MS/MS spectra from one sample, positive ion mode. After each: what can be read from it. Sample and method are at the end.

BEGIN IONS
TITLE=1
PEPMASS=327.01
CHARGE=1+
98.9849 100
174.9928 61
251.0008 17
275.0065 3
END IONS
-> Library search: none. No confident formula. RT = 0.1 min

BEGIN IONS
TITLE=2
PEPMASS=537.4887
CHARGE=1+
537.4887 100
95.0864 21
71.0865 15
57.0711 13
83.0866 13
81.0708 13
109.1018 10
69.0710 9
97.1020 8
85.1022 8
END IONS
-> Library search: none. No confident formula. By mass alone: 109.1018 C8H13+, 97.1020 C7H13+, 95.0864 C7H11+, 81.0708 C6H9+, 71.0865 C5H11+. RT = 1.2 min

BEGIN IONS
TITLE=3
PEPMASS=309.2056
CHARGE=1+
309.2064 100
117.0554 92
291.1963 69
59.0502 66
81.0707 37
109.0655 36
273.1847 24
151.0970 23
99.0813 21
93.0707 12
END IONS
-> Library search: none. No confident formula. By mass alone: 117.0554 C5H9O3+, 109.0655 C7H9O+, 99.0813 C6H11O+, 93.0707 C7H9+, 81.0707 C6H9+. RT = 2.3 min

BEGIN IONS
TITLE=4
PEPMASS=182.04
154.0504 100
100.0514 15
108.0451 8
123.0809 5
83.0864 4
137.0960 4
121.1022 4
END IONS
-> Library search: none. No confident formula. By mass alone: 108.0451 C6H6NO+. RT = 2.4 min

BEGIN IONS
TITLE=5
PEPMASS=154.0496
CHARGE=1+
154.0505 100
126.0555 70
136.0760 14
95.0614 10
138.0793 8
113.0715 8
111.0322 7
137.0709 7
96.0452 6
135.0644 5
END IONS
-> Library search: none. No confident formula. By mass alone: 126.0555 C6H8NO2+, 96.0452 C5H6NO+. RT = 2.5 min

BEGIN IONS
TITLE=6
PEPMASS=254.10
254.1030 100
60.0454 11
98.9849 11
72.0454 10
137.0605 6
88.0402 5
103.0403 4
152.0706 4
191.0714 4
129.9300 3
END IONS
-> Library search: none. No confident formula. By mass alone: 88.0402 C3H6NO2+. RT = 2.7 min

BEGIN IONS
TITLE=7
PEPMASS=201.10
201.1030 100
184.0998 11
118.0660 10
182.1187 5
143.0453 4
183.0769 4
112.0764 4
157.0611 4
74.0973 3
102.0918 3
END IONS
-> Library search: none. No confident formula. By mass alone: 157.0611 C6H9N2O3+, 143.0453 C5H7N2O3+, 118.0660 C8H8N+, 112.0764 C6H10NO+, 102.0918 C5H12NO+, 74.0973 C4H12N+. RT = 2.8 min

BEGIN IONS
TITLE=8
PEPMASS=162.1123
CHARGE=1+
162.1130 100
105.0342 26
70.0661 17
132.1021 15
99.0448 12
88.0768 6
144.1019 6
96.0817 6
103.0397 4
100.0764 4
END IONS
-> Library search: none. No confident formula. By mass alone: 103.0397 C4H7O3+, 100.0764 C5H10NO+, 96.0817 C6H10N+. RT = 2.8 min

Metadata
Organism: Rhodospirillales_bacterium
Acquired on: Q Exactive
Preparation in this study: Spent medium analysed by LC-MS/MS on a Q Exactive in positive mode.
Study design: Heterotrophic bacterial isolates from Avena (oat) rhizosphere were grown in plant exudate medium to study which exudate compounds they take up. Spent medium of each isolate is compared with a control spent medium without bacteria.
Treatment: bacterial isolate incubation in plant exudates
Strain: URHD0017
Method: Q Exactive, positive mode, LC-MS/MS
Material: spent medium
Title: Avena isolates exudates uptake
